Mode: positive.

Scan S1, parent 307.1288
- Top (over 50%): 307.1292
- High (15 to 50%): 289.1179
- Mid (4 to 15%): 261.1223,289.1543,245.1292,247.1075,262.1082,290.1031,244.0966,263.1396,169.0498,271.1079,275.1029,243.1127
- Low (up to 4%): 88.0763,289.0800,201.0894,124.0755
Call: Ion formula C15H19N2O5+; adduct and structure open. Estimated probability 1.00. tR 153 s.
Peaks:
  88.0763 C4H10NO+
  124.0755 C7H10NO+
  169.0498 C8H9O4+
  243.1127 C14H15N2O2+ (CH2O2 + H2O lost)
  244.0966 C14H14NO3+ (CH5NO2 lost)
  245.1292 C14H17N2O2+ (CH2O3 lost)
  247.1075 C13H15N2O3+ (C2H4O2 lost)
  262.1082 C14H16NO4+ (CH3NO lost)
  263.1396 C14H19N2O3+ (CO2 lost)
  271.1079 C15H15N2O3+ (2 H2O lost)
  275.1029 C14H15N2O4+ (CH4O lost)
  290.1031 C15H16NO5+ (NH3 lost)
  307.1292 C15H19N2O5+ precursor

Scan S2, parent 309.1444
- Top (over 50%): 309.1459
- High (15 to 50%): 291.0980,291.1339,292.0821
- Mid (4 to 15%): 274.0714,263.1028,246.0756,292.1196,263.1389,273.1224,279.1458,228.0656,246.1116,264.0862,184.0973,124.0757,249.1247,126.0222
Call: Ion formula C15H21N2O5+; adduct and structure open. tR 136 s.

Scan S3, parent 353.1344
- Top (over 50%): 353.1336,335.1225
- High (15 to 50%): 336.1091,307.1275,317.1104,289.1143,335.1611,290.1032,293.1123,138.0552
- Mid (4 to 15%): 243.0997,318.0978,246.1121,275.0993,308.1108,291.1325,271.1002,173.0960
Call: Tentative composition C16H21N2O7+. This scan alone may not settle the call. tR 152 s.

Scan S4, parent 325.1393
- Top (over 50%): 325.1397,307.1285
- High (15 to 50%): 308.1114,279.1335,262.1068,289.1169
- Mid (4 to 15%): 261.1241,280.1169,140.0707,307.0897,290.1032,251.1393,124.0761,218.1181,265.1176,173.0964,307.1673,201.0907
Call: Ion formula C15H21N2O6+; adduct and structure open. tR 160 s.

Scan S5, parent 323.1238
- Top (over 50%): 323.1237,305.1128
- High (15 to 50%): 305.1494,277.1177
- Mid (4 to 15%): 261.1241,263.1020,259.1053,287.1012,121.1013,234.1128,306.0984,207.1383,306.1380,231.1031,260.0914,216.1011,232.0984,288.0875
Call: Ion formula C15H19N2O6+; adduct and structure open. tR 157 s.

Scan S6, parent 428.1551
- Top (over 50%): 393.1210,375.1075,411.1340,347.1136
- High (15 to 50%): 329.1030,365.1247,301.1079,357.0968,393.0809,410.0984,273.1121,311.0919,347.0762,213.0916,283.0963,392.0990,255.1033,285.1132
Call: C19H26NO10+; most likely C19H22O10 as [M+NH4]+. No structure assigned. Estimated probability 0.84. tR 142 s.
Peaks:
  213.0916 C14H13O2+
  255.1033 C16H15O3+
  273.1121 C16H17O4+
  283.0963 C17H15O4+
  285.1132 C17H17O4+
  301.1079 C17H17O5+
  311.0919 C18H15O5+
  329.1030 C18H17O6+ (CH9NO4 lost)
  347.0762 C17H15O8+ (C2H11NO2 lost)
  347.1136 C18H19O7+ (CH7NO3 lost)
  357.0968 C19H17O7+ (H9NO3 lost)
  365.1247 C18H21O8+ (CH5NO2 lost)
  375.1075 C19H19O8+ (2 H2O + NH3 lost)

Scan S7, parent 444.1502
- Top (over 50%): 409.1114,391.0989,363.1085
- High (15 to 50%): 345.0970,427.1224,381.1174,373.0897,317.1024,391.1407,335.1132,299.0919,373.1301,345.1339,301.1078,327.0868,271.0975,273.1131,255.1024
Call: C19H26NO11+; most likely C19H22O11 as [M+NH4]+. No structure assigned. Estimated probability 0.98. tR 158 s.
Peaks:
  255.1024 C16H15O3+
  271.0975 C16H15O4+
  273.1131 C16H17O4+
  299.0919 C17H15O5+
  301.1078 C17H17O5+
  317.1024 C17H17O6+
  327.0868 C18H15O6+
  335.1132 C17H19O7+
  345.0970 C18H17O7+ (CH9NO4 lost)
  363.1085 C18H19O8+ (CH7NO3 lost)

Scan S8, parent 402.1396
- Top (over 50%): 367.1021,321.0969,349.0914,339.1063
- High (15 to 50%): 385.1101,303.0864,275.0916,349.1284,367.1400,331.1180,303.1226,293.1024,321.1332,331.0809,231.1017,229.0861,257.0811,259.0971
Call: C17H24NO10+; most likely C17H20O10 as [M+NH4]+. No structure assigned. tR 151 s.

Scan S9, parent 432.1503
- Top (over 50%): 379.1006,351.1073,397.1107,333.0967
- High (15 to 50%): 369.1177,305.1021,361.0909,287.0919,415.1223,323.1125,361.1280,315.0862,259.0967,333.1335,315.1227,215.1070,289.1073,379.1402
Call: C18H26NO11+; most likely C18H22O11 as [M+NH4]+. No structure assigned. Estimated probability 0.90. tR 160 s.
Peaks:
  215.1070 C14H15O2+
  259.0967 C15H15O4+
  287.0919 C16H15O5+
  289.1073 C16H17O5+
  305.1021 C16H17O6+
  315.0862 C17H15O6+
  323.1125 C16H19O7+
  351.1073 C17H19O8+ (CH7NO3 lost)

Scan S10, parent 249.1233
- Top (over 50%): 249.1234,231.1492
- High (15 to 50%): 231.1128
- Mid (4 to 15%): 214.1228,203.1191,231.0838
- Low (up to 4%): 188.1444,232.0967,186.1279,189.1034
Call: Ion formula C13H17N2O3+; adduct and structure open. tR 152 s.

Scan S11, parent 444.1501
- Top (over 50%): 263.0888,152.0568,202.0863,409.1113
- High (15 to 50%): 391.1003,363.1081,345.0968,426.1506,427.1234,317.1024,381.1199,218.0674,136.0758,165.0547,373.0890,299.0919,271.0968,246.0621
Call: Ion formula C19H26NO11+; adduct and structure open. Estimated probability 0.97. tR 145 s.
Peaks:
  165.0547 C9H9O3+
  202.0863 C12H12NO2+
  218.0674 C8H12NO6+
  246.0621 C9H12NO7+
  271.0968 C16H15O4+
  299.0919 C17H15O5+
  317.1024 C17H17O6+
  345.0968 C18H17O7+ (CH9NO4 lost)
  363.1081 C18H19O8+ (CH7NO3 lost)
  381.1199 C18H21O9+ (CH5NO2 lost)
  427.1234 C19H23O11+ (NH3 lost)

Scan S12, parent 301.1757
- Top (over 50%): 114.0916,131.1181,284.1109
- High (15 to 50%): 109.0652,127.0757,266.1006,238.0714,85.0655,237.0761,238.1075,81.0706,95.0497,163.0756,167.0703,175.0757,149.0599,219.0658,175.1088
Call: Tentative composition C14H25N2O5+. This scan alone may not settle the call. Estimated probability 0.84. tR 136 s.
Peaks:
  81.0706 C6H9+
  85.0655 C5H9O+
  95.0497 C6H7O+
  109.0652 C7H9O+
  114.0916 C6H12NO+
  127.0757 C7H11O2+
  131.1181 C6H15N2O+
  149.0599 C9H9O2+
  163.0756 C10H11O2+
  167.0703 C9H11O3+
  175.0757 C11H11O2+
  175.1088 C7H15N2O3+
  238.1075 C12H16NO4+ (C2H9NO lost)

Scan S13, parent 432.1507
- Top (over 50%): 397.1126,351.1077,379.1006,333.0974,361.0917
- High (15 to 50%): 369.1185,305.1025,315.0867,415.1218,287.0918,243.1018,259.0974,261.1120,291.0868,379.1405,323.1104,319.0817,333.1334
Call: C18H26NO11+; most likely C18H22O11 as [M+NH4]+. No structure assigned. Estimated probability 0.88. tR 140 s.
Peaks:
  243.1018 C15H15O3+
  259.0974 C15H15O4+
  261.1120 C15H17O4+
  287.0918 C16H15O5+
  291.0868 C15H15O6+
  305.1025 C16H17O6+
  315.0867 C17H15O6+
  319.0817 C16H15O7+
  333.0974 C17H17O7+ (CH9NO4 lost)
  351.1077 C17H19O8+ (CH7NO3 lost)
  361.0917 C18H17O8+ (H9NO3 lost)
  369.1185 C17H21O9+ (CH5NO2 lost)

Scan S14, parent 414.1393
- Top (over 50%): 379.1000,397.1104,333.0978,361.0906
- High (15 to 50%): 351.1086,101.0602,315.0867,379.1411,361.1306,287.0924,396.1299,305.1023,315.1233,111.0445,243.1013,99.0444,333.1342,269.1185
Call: Mass differences fit H2O to 396.1299. Low-mass fragments fit 111.0445 C6H7O2+, 101.0602 C5H9O2+, 99.0444 C5H7O2+. tR 139 s.

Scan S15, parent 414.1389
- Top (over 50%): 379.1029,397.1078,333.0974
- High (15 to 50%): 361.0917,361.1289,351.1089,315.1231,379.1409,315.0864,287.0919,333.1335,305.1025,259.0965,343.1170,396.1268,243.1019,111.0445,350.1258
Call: C18H24NO10+; most likely C18H20O10 as [M+NH4]+. No structure assigned. Estimated probability 0.89. tR 159 s.
Peaks:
  111.0445 C6H7O2+
  243.1019 C15H15O3+
  259.0965 C15H15O4+
  287.0919 C16H15O5+
  305.1025 C16H17O6+
  315.0864 C17H15O6+ (CH9NO4 lost)
  333.0974 C17H17O7+ (CH7NO3 lost)
  351.1089 C17H19O8+ (CH5NO2 lost)
  361.0917 C18H17O8+ (2 H2O + NH3 lost)
  379.1029 C18H19O9+ (H2O + NH3 lost)

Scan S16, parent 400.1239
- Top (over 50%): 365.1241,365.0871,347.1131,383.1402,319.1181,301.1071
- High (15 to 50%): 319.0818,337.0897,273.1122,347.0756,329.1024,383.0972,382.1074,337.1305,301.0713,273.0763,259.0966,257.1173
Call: Tentative composition C17H22NO10+. tR 149 s.

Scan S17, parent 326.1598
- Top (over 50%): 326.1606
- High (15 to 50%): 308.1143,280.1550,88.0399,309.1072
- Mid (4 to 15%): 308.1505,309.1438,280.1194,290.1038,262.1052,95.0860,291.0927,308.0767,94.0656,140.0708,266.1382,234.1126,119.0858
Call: C16H24NO6+; most likely C16H23NO6 as [M+H]+. No structure assigned. Likely class: Carboxylic acids and derivatives. Estimated probability 0.86. tR 136 s.
Peaks:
  88.0399 C3H6NO2+
  94.0656 C6H8N+
  95.0860 C7H11+
  119.0858 C9H11+
  140.0708 C7H10NO2+
  234.1126 C13H16NO3+ (C3H8O3 lost)
  280.1194 C14H18NO5+ (C2H6O lost)
  280.1550 C15H22NO4+ (CH2O2 lost)
  308.1505 C16H22NO5+ (H2O lost)
  326.1606 C16H24NO6+ precursor

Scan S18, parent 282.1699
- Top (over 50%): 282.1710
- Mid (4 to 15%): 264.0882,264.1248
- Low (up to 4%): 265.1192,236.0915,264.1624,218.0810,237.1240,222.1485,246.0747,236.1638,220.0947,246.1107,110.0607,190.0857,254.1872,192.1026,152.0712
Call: C15H24NO4+; most likely C15H23NO4 as [M+H]+. No structure assigned. tR 137 s.

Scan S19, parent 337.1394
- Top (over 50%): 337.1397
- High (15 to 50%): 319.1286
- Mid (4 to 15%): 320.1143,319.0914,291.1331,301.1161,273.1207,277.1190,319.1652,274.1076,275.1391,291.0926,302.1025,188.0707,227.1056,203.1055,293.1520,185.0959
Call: Ion formula C16H21N2O6+; adduct and structure open. tR 150 s.

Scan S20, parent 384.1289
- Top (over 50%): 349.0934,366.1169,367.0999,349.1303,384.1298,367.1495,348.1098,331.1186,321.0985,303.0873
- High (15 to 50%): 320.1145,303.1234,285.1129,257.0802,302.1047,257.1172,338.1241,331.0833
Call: Tentative composition C17H22NO9+. Estimated probability 0.85. tR 144 s.
Peaks:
  257.1172 C16H17O3+
  303.0873 C16H15O6+ (CH7NO3 lost)
  320.1145 C16H18NO6+ (CH2O2 + H2O lost)
  321.0985 C16H17O7+ (CH5NO2 lost)
  338.1241 C16H20NO7+ (CH2O2 lost)
  348.1098 C17H18NO7+ (2 H2O lost)
  349.0934 C17H17O8+ (H2O + NH3 lost)
  384.1298 C17H22NO9+ precursor

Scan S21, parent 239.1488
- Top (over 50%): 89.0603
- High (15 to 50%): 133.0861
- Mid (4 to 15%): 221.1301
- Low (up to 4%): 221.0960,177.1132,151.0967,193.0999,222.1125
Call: [M+H]+ of C10H22O6, probably pentaethylene glycol, OCCOCCOCCOCCOCCO. Likely class: Organooxygen compounds. Estimated probability 0.83. tR 140 s.
Peaks:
  89.0603 C4H9O2+ (piece *CCOCCO)
Chance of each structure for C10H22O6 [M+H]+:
  0.83 pentaethylene glycol, OCCOCCOCCOCCOCCO
  0.17 other

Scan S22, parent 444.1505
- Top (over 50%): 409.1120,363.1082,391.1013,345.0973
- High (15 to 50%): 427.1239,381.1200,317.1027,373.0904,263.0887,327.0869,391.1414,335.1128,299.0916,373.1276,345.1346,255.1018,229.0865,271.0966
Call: C19H26NO11+; most likely C19H22O11 as [M+NH4]+. No structure assigned. Estimated probability 0.96. tR 137 s.
Peaks:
  229.0865 C14H13O3+
  255.1018 C16H15O3+
  271.0966 C16H15O4+
  299.0916 C17H15O5+
  317.1027 C17H17O6+
  327.0869 C18H15O6+
  335.1128 C17H19O7+
  345.0973 C18H17O7+ (CH9NO4 lost)
  363.1082 C18H19O8+ (CH7NO3 lost)
  381.1200 C18H21O9+ (CH5NO2 lost)
  427.1239 C19H23O11+ (NH3 lost)

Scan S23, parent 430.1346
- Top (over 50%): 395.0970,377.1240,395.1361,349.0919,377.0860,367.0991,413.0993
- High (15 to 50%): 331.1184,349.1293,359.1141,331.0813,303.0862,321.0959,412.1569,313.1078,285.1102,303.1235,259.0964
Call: C18H24NO11+; most likely C18H20O11 as [M+NH4]+. No structure assigned. tR 140 s.

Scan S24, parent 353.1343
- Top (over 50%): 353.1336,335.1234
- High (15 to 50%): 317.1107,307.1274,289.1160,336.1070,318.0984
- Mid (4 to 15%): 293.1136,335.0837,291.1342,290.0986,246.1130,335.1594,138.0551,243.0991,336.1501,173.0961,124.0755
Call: Tentative composition C16H21N2O7+. tR 139 s.

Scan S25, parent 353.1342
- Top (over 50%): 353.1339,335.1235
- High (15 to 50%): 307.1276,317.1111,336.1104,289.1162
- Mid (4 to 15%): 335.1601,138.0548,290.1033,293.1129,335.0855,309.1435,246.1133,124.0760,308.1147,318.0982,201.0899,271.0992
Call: Tentative composition C16H21N2O7+. tR 146 s.

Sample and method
Source given for the study: environmental samples
Mass spectrometer: Q Exactive
Preparation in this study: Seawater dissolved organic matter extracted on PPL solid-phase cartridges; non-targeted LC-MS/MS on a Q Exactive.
This injection: setting: California Current Ecosystem, summer 2019; extract: PPL solid-phase extraction; material: seawater dissolved organic matter, PPL extract
Data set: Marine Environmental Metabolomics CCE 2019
